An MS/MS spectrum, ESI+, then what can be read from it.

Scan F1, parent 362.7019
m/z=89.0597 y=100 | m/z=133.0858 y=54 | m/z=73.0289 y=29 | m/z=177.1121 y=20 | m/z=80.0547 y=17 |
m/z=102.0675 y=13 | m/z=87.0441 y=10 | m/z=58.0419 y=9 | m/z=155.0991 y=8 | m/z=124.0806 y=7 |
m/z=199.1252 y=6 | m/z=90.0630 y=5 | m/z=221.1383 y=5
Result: By mass alone: 89.0597 C4H9O2+, 87.0441 C4H7O2+, 73.0289 C3H5O2+. Commonly read as 89.0597 (polyethylene glycol unit), though other structures fit. The spectrum may be mixed. Retention time: 7.8 min. Energy setting: 30.

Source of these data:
MS platform: Thermo Scientific Q Exactive Plus
